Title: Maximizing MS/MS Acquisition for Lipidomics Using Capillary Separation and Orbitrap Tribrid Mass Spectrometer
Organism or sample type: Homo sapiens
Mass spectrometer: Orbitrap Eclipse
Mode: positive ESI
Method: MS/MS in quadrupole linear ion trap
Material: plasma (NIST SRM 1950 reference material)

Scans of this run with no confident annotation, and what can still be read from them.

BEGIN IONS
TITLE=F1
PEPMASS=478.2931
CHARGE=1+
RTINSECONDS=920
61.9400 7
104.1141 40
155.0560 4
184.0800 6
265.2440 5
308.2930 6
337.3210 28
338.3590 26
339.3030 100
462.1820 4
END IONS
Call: A weak lead: LPE 18:2, C23H44NO7P, [M+H]+. This scan alone may not settle the call.
Peaks: 308.2930 = C20H38NO+

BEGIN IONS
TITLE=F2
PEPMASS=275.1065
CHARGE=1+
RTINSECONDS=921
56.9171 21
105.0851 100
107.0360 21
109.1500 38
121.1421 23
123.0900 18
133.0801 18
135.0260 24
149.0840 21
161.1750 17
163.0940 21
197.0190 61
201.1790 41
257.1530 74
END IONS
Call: No confident formula. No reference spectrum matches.

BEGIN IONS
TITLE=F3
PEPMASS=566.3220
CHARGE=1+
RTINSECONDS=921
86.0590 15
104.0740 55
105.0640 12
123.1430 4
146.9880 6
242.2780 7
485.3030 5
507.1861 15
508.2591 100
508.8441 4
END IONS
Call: Best ion formula, uncertain: C28H50NNaO7P+. This scan alone may not settle the call.

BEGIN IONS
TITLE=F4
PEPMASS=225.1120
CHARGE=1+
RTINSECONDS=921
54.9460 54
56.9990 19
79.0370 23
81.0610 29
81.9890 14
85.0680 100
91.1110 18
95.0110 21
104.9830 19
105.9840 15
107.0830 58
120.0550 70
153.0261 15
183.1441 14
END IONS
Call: Ion formula C12H17O4+; adduct and structure open. This scan alone may not settle the call. Some main peaks are unassigned, so the spectrum may be mixed.

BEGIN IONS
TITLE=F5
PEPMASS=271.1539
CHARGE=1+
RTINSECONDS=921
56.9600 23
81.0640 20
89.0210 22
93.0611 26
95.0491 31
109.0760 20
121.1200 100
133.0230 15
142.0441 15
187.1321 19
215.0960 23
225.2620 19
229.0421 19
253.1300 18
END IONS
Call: Ion formula C14H23O5+; adduct and structure open. This scan alone may not settle the call. Some main peaks are unassigned, so the spectrum may be mixed.

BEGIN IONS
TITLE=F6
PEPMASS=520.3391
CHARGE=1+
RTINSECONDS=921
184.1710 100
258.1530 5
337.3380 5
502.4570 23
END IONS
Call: Best ion formula, uncertain: C26H51NO7P+. This scan alone may not settle the call.

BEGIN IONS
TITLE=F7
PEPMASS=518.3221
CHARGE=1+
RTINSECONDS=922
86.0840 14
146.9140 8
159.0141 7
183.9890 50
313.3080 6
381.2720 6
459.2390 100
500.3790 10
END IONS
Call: Best ion formula, uncertain: C24H50NNaO7P+.

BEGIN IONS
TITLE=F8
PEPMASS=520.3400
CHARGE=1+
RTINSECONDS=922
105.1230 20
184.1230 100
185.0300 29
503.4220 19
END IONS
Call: Ion formula C26H51NO7P+; adduct and structure open. This scan alone may not settle the call.

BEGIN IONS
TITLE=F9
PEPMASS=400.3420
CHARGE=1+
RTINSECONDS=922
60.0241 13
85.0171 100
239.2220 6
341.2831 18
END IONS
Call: Best ion formula, uncertain: C23H46NO4+.

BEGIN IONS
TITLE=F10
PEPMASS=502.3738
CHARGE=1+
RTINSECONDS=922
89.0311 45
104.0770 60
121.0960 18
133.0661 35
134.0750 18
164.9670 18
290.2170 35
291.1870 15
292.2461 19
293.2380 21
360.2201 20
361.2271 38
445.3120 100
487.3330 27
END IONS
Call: Ion formula C27H52NO7+; adduct and structure open. This scan alone may not settle the call. Some main peaks are unassigned, so the spectrum may be mixed.

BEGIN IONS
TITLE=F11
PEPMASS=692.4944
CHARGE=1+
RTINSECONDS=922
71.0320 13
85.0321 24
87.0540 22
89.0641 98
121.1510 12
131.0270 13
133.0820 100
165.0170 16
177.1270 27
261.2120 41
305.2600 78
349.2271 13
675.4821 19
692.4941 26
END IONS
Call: Best ion formula, uncertain: C36H70NO11+. This scan alone may not settle the call. Some main peaks are unassigned, so the spectrum may be mixed.

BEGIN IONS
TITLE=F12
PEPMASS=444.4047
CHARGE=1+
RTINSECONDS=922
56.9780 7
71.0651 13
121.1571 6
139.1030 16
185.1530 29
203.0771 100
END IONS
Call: Ion formula C26H54NO4+; adduct and structure open. This scan alone may not settle the call. Some main peaks are unassigned, so the spectrum may be mixed.

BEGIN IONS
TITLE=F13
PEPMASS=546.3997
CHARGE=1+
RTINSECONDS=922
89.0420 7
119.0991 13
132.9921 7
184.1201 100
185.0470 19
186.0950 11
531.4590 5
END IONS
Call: Best ion formula, uncertain: C29H56NO8+. This scan alone may not settle the call. Some main peaks are unassigned, so the spectrum may be mixed.

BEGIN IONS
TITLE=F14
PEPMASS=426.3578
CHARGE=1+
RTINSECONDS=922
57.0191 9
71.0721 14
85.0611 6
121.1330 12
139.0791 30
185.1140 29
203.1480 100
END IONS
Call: Ion formula C25H48NO4+; adduct and structure open. This scan alone may not settle the call. Some main peaks are unassigned, so the spectrum may be mixed.

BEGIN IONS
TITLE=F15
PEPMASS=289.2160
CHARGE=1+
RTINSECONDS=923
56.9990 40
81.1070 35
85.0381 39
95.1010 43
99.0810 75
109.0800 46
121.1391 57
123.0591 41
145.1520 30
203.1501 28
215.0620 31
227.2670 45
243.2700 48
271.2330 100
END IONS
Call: Best ion formula, uncertain: C19H29O2+. Some main peaks are unassigned, so the spectrum may be mixed.
